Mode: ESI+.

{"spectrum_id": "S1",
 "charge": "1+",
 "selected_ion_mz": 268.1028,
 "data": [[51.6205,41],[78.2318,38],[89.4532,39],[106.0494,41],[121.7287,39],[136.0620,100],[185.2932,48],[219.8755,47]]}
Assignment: Tentative composition C10H14N5O4+. Some main peaks are unassigned, so the spectrum may be mixed. RT = 9.1 min CE 35.

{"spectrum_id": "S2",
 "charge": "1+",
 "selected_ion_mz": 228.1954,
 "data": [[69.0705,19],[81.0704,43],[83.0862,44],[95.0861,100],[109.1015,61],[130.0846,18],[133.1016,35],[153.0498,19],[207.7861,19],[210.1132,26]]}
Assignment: Composition C13H26NO2+; not identified further. A better scan would help confirm this. Estimated probability 0.98. RT = 24.1 min CE 35.
Assigned peaks: m/z 69.0705 C5H9+ (loss of C8H17NO2); m/z 81.0704 C6H9+ (loss of C7H17NO2); m/z 83.0862 C6H11+ (loss of C7H15NO2); m/z 95.0861 C7H11+ (loss of C6H15NO2); m/z 109.1015 C8H13+ (loss of C5H13NO2); m/z 133.1016 C10H13+ (loss of C3H13NO2)

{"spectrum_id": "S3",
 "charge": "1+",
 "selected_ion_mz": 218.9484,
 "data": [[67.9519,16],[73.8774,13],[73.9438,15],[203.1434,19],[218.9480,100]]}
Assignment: Likely inorganic or metal-containing ion. Estimated probability 0.65. RT = 20.0 min CE 35.

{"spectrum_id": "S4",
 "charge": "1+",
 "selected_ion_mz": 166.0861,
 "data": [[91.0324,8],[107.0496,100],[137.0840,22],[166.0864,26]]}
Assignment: C9H12NO2+; most likely C9H11NO2 as [M+H]+. No structure assigned. Estimated probability 0.81. RT = 23.1 min CE 35.
Possible structures for C9H11NO2 [M+H]+ (probability): 3-amino-3-phenylpropionic acid, NC(CC(=O)O)c1ccccc1 0.32; not listed 0.68
Assigned peaks: m/z 107.0496 C7H7O+ (loss of C2H5NO); m/z 137.0840 C8H11NO+•; m/z 166.0864 precursor

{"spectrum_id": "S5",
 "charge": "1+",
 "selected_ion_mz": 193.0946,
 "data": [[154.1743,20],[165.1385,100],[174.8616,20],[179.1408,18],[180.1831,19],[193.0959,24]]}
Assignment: Composition C8H14N2NaO2+; not identified further. This ion alone may not settle the call. Some main peaks are unassigned, so the spectrum may be mixed. RT = 17.5 min CE 35.

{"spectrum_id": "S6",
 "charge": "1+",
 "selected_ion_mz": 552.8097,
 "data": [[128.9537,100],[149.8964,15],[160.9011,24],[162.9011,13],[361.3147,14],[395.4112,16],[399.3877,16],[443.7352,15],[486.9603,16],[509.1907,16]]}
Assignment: Likely inorganic or metal-containing ion. Estimated probability 0.65. RT = 15.8 min CE 35.

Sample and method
Organism: Mus musculus
Mass spectrometer: Thermo Q Exactive Orbitrap
Preparation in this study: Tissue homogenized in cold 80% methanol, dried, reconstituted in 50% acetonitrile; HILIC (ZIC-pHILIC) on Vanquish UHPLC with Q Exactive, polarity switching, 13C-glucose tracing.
This injection: method: HILIC, polarity switching, 13C-glucose tracing; material: placenta; genotype: wild type; chromatography: HILIC; SeQuant ZIC-HILIC (150 x 2.1mm,5um)
Study: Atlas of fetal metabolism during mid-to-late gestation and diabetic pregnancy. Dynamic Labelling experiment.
